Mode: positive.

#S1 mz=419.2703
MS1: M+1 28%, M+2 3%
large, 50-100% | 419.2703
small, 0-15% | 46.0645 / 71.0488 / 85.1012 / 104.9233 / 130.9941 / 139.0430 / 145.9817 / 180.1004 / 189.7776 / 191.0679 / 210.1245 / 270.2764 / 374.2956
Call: By mass alone: 85.1012 C6H13+, 46.0645 C2H8N+. No confident formula. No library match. RT 19.1 min. Collision energy 20.

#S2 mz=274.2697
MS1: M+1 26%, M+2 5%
large, 50-100% | 274.2708 [C16H36NO2+ (precursor)]
small, 0-15% | 42.0356 / 44.0481 [C2H6N+] / 45.0323 [C2H5O+] / 46.0651 [C2H8N+] / 52.9830 / 70.0629 [C4H8N+] / 150.1740 / 255.2454 / 256.2590
Call: Ion formula C16H36NO2+; adduct and structure open. This scan alone may not settle the call. Confidence 0.94. RT 19.1 min. Collision energy 20.
Structure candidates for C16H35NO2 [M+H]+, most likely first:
- 0.21 Lauryldiethanolamine, CCCCCCCCCCCCN(CCO)CCO
- 0.79 other

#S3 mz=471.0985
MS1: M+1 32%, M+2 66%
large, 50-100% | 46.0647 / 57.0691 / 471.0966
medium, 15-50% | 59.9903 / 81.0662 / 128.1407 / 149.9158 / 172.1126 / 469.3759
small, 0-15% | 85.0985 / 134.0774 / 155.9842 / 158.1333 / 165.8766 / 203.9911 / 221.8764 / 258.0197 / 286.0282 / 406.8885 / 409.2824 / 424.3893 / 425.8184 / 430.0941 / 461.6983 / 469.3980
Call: By mass alone: 57.0691 C4H9+, 46.0647 C2H8N+. No confident formula. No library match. RT 19.1 min. Collision energy 20.

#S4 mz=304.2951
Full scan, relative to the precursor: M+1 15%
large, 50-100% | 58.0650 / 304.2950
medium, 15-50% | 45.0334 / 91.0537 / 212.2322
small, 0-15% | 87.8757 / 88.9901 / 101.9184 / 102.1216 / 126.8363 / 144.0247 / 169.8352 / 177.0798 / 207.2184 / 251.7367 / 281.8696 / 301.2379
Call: [M]+ of C21H38N; probably Benzododecinium, CCCCCCCCCCCC[N+](C)(C)Cc1ccccc1 or a near isomer. RT 19.1 min. Collision energy 20.

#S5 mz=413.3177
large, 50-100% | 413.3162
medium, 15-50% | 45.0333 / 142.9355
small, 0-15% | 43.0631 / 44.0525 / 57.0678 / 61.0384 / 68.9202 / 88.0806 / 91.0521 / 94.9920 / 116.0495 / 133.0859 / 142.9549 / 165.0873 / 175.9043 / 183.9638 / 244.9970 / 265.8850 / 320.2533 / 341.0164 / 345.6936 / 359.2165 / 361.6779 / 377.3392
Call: By mass alone: 57.0678 C4H9+, 45.0333 C2H5O+. No confident formula. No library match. The spectrum may be mixed. RT 19.1 min. Collision energy 20.

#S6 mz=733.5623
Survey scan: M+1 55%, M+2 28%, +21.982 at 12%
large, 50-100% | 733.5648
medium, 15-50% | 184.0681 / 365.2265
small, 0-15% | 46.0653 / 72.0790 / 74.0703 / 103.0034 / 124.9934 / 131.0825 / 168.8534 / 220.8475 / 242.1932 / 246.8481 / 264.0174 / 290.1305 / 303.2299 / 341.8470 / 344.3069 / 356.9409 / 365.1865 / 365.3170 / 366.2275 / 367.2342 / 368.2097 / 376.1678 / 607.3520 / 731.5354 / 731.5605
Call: By mass alone: 74.0703 C2H8N3+, 72.0790 C4H10N+, 46.0653 C2H8N+. No confident formula. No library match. RT 19.1 min. Collision energy 20.

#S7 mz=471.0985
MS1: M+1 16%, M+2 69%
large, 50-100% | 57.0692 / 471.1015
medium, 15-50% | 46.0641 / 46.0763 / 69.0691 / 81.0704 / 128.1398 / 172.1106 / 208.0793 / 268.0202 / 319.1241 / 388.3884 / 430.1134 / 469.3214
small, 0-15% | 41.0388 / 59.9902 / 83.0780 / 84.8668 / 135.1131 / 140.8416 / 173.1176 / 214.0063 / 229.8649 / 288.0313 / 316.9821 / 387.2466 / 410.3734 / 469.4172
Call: Mass differences fit C8H13NO5 to 268.0202. By mass alone: 81.0704 C6H9+, 69.0691 C5H9+, 57.0692 C4H9+, 46.0641 C2H8N+, 41.0388 C3H5+. Candidate ion formulas, none certain: C16H24ClN2O12+ 0.09. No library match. RT 19.0 min. Collision energy 20.

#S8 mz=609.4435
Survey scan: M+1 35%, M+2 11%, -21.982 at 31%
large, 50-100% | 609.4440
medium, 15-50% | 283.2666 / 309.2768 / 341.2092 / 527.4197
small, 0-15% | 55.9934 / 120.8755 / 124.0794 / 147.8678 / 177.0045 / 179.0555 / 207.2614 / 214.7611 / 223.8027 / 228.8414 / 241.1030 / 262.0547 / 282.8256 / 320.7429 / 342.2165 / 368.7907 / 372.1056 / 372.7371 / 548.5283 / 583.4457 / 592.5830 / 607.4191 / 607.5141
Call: No confident formula. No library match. RT 19.1 min. Collision energy 20.

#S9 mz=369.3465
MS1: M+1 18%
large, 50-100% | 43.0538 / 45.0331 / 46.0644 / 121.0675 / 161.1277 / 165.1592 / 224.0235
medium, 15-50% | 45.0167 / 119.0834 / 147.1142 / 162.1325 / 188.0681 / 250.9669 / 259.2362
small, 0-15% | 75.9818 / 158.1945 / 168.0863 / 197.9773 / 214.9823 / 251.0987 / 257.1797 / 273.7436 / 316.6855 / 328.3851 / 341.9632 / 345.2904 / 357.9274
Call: By mass alone: 46.0644 C2H8N+, 45.0331 C2H5O+, 43.0538 C3H7+. No confident formula. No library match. RT 19.1 min. Collision energy 20.

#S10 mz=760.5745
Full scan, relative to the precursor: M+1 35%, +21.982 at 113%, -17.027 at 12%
large, 50-100% | 184.0707 [C5H15NO4P+]
medium, 15-50% | 760.5693
small, 0-15% | 40.9604 / 60.0427 [C2H6NO+] / 189.1592 / 240.0988 / 264.2340 [C17H30NO+] / 375.2451 / 391.2056 / 393.1455 / 407.3256 / 505.3399 / 743.4986 / 758.5501
Call: C42H83NO8P+; most likely C42H82NO8P as [M+H]+. No structure assigned. Confidence 0.79. RT 19.0 min. Collision energy 20.

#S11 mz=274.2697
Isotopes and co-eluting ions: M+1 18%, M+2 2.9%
large, 50-100% | 41.0385 [C3H5+] / 43.0534 [C3H7+] / 274.2708 [C16H36NO2+ (precursor)]
medium, 15-50% | 44.0494 [C2H6N+] / 45.0324 [C2H5O+] / 71.0857 [C5H11+] / 106.0849 [C4H12NO2+] / 170.0541 / 231.0775
Call: Ion formula C16H36NO2+; adduct and structure open. This scan alone may not settle the call. Confidence 0.95. RT 19.0 min. Collision energy 20.
Structure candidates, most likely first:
- 0.36 Lauryldiethanolamine, CCCCCCCCCCCCN(CCO)CCO as [M+H]+
- 0.08 Palmitic acid, CCCCCCCCCCCCCCCC(=O)O as [M+NH4]+
- 0.56 other

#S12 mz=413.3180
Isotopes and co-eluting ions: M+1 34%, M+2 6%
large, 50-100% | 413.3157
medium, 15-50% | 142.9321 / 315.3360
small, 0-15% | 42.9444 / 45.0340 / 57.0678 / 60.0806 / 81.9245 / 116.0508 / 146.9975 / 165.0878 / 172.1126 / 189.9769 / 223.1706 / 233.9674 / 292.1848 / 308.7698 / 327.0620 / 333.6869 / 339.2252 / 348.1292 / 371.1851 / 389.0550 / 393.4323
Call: By mass alone: 60.0806 C3H10N+, 57.0678 C4H9+, 45.0340 C2H5O+. No confident formula. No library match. RT 19.0 min. Collision energy 20.

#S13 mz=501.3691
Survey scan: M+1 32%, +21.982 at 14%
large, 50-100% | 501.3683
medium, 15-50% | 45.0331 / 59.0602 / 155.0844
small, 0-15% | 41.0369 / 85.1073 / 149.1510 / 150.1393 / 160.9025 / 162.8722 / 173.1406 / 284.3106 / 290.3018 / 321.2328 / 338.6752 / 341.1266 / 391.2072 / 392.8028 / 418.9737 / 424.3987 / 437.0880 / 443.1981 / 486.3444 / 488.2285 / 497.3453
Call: By mass alone: 59.0602 C2H7N2+, 45.0331 C2H5O+, 41.0369 C3H5+. No confident formula. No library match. RT 19.0 min. Collision energy 20.

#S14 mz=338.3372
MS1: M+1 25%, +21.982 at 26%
large, 50-100% | 43.0537 [C3H7+] / 57.0696 [C4H9+]
medium, 15-50% | 41.0379 [C3H5+] / 45.0324 [C2H5O+] / 53.9989 / 67.0552 [C5H7+] / 69.0679 [C5H9+] / 71.0833 [C5H11+] / 291.1809
small, 0-15% | 93.0170 / 117.0391 / 156.9161 / 169.1190 / 254.0838 / 281.9593 / 283.8812 / 286.6952 / 295.8933 / 338.3379 [C22H44NO+ (precursor)]
Call: Ion formula C22H44NO+; adduct and structure open. This scan alone may not settle the call. Confidence 0.93. RT 19.1 min. Collision energy 20.

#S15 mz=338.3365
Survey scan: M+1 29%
large, 50-100% | 41.0386 [C3H5+] / 43.0163 [C2H3O+] / 43.0534 [C3H7+] / 44.0484 [C2H6N+] / 111.0777 / 135.0770 / 338.3375 [C22H44NO+ (precursor)]
medium, 15-50% | 71.0844 [C5H11+] / 198.1827 [C12H24NO+] / 279.1364
small, 0-15% | 126.1221 / 207.0917 / 210.1131 / 219.8373 / 222.8702 / 260.2513 / 273.7644 / 297.2304 / 320.0958
Call: Ion formula C22H44NO+; adduct and structure open. This scan alone may not settle the call. Confidence 0.93. RT 19.0 min. Collision energy 20.

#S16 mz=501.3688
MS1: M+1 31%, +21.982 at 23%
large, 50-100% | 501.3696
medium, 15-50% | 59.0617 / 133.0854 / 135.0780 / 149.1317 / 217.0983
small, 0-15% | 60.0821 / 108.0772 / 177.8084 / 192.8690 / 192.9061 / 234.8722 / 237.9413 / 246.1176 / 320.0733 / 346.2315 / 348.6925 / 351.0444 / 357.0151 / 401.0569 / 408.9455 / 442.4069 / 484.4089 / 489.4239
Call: By mass alone: 60.0821 C3H10N+, 59.0617 C2H7N2+. No confident formula. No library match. RT 19.0 min. Collision energy 20.

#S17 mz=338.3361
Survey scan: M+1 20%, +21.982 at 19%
large, 50-100% | 41.0377 [C3H5+] / 43.0536 [C3H7+] / 44.0120 [CH2NO+] / 45.0332 [C2H5O+] / 72.0768 / 296.3289 [C20H42N+ (loss of C2H2O)]
medium, 15-50% | 55.0539 [C4H7+] / 295.2203 / 338.3401 [C22H44NO+ (precursor)]
small, 0-15% | 58.9155 / 62.0159 / 226.1862 / 290.1465 / 325.7899
Call: Tentative composition C22H44NO+. This scan alone may not settle the call. Confidence 0.89. RT 19.1 min. Collision energy 20.

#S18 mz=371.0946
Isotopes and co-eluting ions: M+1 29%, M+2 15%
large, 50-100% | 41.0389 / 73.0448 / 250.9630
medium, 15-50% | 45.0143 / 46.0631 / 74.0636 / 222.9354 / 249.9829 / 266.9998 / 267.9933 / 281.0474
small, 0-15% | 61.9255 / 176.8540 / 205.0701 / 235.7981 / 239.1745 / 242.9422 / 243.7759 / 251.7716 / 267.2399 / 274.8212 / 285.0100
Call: Tentative composition C16H19O10+. Possibly formed in the source. Much of the strong signal is not assigned to this ion. RT 19.0 min. Collision energy 20.

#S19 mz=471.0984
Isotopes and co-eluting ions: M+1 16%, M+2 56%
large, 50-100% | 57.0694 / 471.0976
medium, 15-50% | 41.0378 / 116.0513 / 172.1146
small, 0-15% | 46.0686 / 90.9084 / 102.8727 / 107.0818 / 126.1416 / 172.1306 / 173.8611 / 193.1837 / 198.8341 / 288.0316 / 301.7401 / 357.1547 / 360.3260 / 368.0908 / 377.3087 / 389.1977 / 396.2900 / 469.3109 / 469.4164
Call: By mass alone: 57.0694 C4H9+, 41.0378 C3H5+. No confident formula. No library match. RT 19.1 min. Collision energy 20.

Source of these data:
Source: Homo sapiens
Instrument: Bruker TIMS tof MS
Extract: untreated raw urine
Material: urine
This injection: factor: Metabolite peak Area; sample source: Urine; chromatography: Reversed phase; Bruker Intensity Solo 1.8 C18-2 (2.1 × 100 mm 1.8 μm 90 Å)
Project: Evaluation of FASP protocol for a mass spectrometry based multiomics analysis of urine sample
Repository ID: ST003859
